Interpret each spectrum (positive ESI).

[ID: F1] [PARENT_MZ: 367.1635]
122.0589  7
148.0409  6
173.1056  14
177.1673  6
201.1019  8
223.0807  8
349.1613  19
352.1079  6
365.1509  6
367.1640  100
The ion is C19H24N2NaO4+. This ion alone may not settle the call. It comes off at 2.9 min.

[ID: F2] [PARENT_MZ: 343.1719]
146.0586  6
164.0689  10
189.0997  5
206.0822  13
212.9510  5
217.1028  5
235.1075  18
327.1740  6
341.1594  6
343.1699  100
Unassigned. It comes off at 3.5 min.

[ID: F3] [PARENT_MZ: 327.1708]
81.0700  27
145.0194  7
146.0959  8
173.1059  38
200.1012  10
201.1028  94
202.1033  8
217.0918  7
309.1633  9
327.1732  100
Small ions: 146.0959 C10H12N+, 81.0700 C6H9+. It comes off at 3.7 min.

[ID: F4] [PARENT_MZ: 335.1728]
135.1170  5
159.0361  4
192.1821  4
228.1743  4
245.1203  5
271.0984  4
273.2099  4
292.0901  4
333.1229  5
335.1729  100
The ion is C19H24N2NaO2+. This ion alone may not settle the call. It comes off at 4.6 min.

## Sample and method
Species: Homo sapiens
Instrument: maXis
Study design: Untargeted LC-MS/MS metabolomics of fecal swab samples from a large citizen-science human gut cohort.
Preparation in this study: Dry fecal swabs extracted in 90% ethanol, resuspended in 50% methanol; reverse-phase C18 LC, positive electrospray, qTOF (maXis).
Run details: material: feces; clinical group: unhealthy (not otherwise specified); extract: 90% ethanol, resuspended in 50% methanol
Study: AmericanGut3K dataset
Repository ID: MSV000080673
